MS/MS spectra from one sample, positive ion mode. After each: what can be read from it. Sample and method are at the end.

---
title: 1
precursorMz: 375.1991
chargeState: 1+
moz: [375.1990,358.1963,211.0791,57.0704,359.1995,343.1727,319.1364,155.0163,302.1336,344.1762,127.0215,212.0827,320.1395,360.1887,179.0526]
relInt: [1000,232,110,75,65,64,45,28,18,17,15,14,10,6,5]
annotation: ["C22H31O3S+ precursor","C22H30O2S+•","C11H15O2S+","C4H9+",null,"C21H27O2S+ loss of CH4O","C18H23O3S+ loss of C4H8","C7H7O2S+",null,null,"C6H7OS+",null,null,null,null]
Result: C22H31O3S+; most likely C22H30O3S as [M+H]+. No structure assigned. Class: Benzene and substituted derivatives. It comes off at 290 s.
Chance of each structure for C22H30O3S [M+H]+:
- Cc1cc(O)c(C(C)(C)C)cc1S(=O)c1cc(C(C)(C)C)c(O)cc1C (0.36)
- Cc1cc(S(=O)c2cc(C)c(O)c(C(C)(C)C)c2)cc(C(C)(C)C)c1O (0.18)
- something else (0.46)

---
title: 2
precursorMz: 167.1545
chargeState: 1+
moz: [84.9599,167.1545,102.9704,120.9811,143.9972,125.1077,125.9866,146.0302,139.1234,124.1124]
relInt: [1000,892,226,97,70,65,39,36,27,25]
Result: Tentative composition C10H19N2+. This spectrum alone may not be enough to confirm it. Much of the strong signal is not assigned to this ion. It comes off at 295 s.

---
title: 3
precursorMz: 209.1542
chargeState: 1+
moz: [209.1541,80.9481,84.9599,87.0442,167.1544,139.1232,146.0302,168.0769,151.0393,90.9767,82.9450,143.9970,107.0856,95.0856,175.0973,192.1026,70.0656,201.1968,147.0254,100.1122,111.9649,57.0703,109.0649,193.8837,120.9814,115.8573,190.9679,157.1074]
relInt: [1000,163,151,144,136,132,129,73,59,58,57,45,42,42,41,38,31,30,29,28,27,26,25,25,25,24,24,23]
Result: Low-mass fragments fit 167.1544 C10H19N2+, 139.1232 C8H15N2+, 109.0649 C7H9O+, 107.0856 C8H11+, 100.1122 C6H14N+, 95.0856 C7H11+, 87.0442 C4H7O2+, 57.0703 C4H9+. It comes off at 298 s.

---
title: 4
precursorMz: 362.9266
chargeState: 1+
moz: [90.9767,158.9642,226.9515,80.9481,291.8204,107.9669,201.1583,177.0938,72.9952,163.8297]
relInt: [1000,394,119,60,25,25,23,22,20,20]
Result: Probably not a sample metabolite as such: salt cluster ion, C5H5O10Na6+. It comes off at 298 s.

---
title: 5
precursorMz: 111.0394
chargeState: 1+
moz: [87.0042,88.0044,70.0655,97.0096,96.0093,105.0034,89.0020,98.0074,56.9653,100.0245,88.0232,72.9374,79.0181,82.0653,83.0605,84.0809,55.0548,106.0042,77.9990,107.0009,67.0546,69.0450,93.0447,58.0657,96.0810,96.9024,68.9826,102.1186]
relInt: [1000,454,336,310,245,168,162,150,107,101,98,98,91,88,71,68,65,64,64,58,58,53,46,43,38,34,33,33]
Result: Unassigned. It comes off at 293 s.

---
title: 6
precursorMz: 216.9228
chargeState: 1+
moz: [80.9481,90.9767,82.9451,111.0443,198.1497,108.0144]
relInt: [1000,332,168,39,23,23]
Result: Probably not a sample metabolite as such: salt cluster ion, C2O2ClF3Na3+. It comes off at 289 s.

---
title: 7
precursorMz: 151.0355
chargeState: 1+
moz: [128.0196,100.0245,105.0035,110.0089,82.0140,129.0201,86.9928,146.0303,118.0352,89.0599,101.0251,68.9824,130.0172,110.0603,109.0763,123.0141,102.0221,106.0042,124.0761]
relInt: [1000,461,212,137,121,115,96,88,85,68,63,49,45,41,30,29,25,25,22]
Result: Probably not a sample metabolite as such: magnesium adduct ion, MgC5H7N2O2+. It comes off at 289 s.

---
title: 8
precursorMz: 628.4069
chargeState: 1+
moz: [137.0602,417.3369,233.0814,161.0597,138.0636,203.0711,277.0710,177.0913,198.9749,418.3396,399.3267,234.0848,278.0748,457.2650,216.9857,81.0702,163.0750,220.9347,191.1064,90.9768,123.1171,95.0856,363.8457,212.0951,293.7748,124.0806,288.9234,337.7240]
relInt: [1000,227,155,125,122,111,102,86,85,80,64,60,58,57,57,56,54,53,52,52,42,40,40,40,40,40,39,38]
annotation: ["C8H9O2+","C27H45O3+","C13H13O4+","C10H9O2+",null,"C12H11O3+","C14H13O6+","C11H13O2+",null,null,"C27H43O2+",null,null,null,null,"C6H9+","C10H11O2+",null,"C12H15O2+",null,"C9H15+","C7H11+",null,null,null,null,null,null]
Result: Tentative composition C33H58NO10+. It comes off at 302 s.

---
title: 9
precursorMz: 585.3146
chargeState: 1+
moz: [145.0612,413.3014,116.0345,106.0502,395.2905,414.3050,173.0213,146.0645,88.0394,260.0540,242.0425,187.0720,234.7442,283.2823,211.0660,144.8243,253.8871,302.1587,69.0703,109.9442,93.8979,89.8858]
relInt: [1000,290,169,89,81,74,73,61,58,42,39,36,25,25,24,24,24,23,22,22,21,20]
annotation: ["C5H9N2O3+","C22H41N2O5+","C4H6NO3+","C3H8NO3+","C22H39N2O4+",null,"C3H10O6P+",null,"C3H6NO2+","C6H15NO8P+",null,null,null,null,null,null,null,null,null,null,null,null]
Result: C25H50N2O11P+; most likely C25H49N2O11P as [M+H]+. No structure assigned. Class: Carboxylic acids and derivatives. It comes off at 300 s.
Chance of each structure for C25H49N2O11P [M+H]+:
- CC(C)CCCCCCCCCCCC(O)CC(=O)NCC(=O)NC(COP(=O)(O)OCC(O)CO)C(=O)O (in silico) (0.15)
- something else (0.85)

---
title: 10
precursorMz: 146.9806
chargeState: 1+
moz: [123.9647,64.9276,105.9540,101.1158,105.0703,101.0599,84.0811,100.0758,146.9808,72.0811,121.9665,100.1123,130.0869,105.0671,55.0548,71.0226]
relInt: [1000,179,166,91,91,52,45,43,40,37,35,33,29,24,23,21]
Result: Reads as inorganic or metal-containing ion. It comes off at 295 s.

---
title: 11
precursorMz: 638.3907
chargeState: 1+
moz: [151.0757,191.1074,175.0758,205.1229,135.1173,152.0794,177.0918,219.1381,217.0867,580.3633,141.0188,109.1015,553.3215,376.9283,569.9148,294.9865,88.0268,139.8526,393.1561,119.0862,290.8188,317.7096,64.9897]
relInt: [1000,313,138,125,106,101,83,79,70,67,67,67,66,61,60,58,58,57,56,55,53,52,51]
annotation: ["C9H11O2+","C12H15O2+","C11H11O2+","C13H17O2+","C10H15+",null,"C11H13O2+","C14H19O2+","C13H13O3+",null,"C6H5O4+","C8H13+",null,null,null,null,null,null,"C20H25O8+","C9H11+",null,null,null]
Result: Tentative composition C34H56NO10+. This scan alone may not settle the call. It comes off at 286 s.

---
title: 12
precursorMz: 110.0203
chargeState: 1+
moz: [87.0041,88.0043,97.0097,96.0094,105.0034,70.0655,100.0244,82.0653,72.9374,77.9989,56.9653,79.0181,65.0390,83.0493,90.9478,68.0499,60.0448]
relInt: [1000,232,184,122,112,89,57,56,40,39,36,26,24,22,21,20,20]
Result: Probably not a sample metabolite as such: magnesium adduct ion, MgC2H4N3O+. It comes off at 290 s.

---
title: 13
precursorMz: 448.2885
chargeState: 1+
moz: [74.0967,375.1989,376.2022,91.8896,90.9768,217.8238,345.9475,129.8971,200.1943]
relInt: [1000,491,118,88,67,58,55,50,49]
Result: Low-mass fragments fit 74.0967 C4H12N+. Ranked ion formulas (unconfirmed): C26H42NO3S+ 0.37. It comes off at 292 s.

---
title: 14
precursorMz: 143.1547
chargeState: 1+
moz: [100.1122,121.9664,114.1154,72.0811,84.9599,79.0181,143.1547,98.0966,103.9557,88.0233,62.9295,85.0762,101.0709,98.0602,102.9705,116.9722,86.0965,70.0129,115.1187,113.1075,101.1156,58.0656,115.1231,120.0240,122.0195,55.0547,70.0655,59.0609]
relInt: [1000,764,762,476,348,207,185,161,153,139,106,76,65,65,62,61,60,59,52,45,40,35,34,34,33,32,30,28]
annotation: ["C6H14N+ loss of C2H5N",null,null,"C4H10N+ loss of C4H9N",null,null,"C8H19N2+ precursor","C6H12N+ loss of C2H7N",null,null,null,"C4H9N2+ loss of C4H10",null,null,null,null,"C5H12N+ loss of C3H7N",null,null,"C6H13N2+ loss of C2H6",null,null,null,null,null,null,null,null]
Result: C8H19N2+; most likely C8H18N2 as [M+H]+. No structure assigned. It comes off at 299 s.

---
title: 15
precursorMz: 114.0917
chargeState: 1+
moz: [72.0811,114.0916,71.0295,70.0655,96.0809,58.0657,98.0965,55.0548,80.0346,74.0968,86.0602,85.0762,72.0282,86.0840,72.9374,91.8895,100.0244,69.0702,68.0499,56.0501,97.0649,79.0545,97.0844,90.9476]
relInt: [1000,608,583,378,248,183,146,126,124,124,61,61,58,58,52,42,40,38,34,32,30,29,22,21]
annotation: ["C4H10N+ loss of C2H2O","C6H12NO+ precursor",null,"C4H8N+ loss of C2H4O","C6H10N+ loss of H2O","C3H8N+ loss of C3H4O",null,"C4H7+ loss of C2H5NO",null,null,"C4H8NO+ loss of C2H4",null,null,null,null,null,null,null,null,null,null,null,null,null]
Result: C6H12NO+; most likely C6H11NO as [M+H]+. No structure assigned. It comes off at 286 s.
Chance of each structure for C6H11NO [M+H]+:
- 3-iminohexan-2-one, CCCC(=N)C(C)=O (0.08)
- 2-Acetylpyrrolidine, CC(=O)C1CCCN1 (0.05)
- 5-iminohexan-2-one, CC(=N)CCC(C)=O (0.03)
- something else (0.84)

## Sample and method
Organism: Mus musculus
Acquired on: Q Exactive
Study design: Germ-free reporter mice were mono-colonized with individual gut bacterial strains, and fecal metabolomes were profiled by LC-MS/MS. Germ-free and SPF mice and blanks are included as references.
Sample metadata: treatment: mono-colonized with Bacteroides vulgatus; material: feces
Dataset: Mono-Colonized GF Reporter Mice
